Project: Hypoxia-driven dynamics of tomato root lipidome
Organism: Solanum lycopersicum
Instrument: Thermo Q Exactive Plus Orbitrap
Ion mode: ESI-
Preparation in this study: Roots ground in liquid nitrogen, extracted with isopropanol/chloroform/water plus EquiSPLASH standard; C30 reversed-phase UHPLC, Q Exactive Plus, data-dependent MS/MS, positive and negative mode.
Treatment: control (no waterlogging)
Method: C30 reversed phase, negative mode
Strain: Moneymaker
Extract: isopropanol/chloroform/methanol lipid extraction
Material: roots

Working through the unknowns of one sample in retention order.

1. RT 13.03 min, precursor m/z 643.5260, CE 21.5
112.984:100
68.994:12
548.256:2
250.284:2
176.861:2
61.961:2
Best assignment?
Reads as inorganic or metal-containing ion. (p = 0.65)

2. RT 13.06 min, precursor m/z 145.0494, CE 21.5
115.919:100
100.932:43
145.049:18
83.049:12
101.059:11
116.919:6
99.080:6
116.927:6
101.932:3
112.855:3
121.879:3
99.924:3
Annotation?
Reads as inorganic or metal-containing ion. (p = 0.80) The spectrum may be mixed.

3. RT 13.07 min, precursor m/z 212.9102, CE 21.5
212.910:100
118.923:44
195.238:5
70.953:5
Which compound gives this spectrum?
Reads as inorganic or metal-containing ion. This scan alone may not settle the call. (p = 0.78)

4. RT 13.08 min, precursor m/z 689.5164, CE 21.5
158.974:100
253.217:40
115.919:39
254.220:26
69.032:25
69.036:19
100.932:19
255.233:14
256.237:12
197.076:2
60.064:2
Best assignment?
Reads as inorganic or metal-containing ion. This scan alone may not settle the call. (p = 0.78)

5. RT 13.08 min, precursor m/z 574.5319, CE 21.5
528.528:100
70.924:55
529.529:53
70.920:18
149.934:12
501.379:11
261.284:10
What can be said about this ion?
Reads as inorganic or metal-containing ion. (p = 0.80)

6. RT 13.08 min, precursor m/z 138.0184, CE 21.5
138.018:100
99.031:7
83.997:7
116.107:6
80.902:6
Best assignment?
Reads as inorganic or metal-containing ion. This scan alone may not settle the call. (p = 0.78)

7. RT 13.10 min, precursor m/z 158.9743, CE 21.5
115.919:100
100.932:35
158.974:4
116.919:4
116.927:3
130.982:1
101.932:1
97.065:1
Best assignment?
Reads as inorganic or metal-containing ion. (p = 0.80)

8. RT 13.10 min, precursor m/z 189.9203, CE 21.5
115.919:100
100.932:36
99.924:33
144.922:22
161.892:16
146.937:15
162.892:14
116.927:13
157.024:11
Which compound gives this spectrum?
Reads as inorganic or metal-containing ion. (p = 0.80)

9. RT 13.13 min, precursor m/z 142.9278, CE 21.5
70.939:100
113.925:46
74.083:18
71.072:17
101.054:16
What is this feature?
Reads as inorganic or metal-containing ion. This scan alone may not settle the call. (p = 0.78) The spectrum may be mixed.

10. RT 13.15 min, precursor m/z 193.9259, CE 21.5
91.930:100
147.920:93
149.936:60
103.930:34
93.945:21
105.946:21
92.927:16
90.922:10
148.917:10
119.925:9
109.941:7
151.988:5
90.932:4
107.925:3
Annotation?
Reads as inorganic or metal-containing ion. (p = 0.80)

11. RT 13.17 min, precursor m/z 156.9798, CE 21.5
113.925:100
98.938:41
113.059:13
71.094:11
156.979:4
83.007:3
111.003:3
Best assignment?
Reads as inorganic or metal-containing ion. (p = 0.80)

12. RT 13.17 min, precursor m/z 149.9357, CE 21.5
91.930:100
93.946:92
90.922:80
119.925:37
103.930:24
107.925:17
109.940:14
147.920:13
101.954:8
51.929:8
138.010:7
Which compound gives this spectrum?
Reads as inorganic or metal-containing ion. (p = 0.80)

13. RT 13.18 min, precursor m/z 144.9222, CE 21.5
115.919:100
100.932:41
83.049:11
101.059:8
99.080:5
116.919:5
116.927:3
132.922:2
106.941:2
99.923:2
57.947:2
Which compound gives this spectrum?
Reads as inorganic or metal-containing ion. (p = 0.80)

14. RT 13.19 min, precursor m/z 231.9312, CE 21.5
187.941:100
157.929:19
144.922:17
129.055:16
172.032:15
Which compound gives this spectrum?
Reads as inorganic or metal-containing ion. (p = 0.65)

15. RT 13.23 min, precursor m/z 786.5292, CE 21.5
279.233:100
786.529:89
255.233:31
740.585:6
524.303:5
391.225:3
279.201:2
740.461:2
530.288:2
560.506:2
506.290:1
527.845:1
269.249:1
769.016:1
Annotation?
Ion C42H77NO10P-, likely [M-H]- of C42H78NO10P; structure open. Class: Glycerophospholipids. (p = 0.98).
Peaks:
  255.233: C16H31O2-
  279.233: C18H31O2-
  786.529: C42H77NO10P- precursor
Chance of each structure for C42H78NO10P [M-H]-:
  CCCCCC=CCC=CCCCCCCCC(=O)OC(COC(=O)CCCCCCCCCCCCCCC)COP(=O)(O)OCCNC(C)C(=O)O: 7%
  CCCCCC=CCC=CCCCCCCCC(=O)OC(COC(=O)CCCCCCCCCCCCCCC)COP(=O)(O)OCCNC(=O)OCC (in silico): 4%
  none of these: 89%
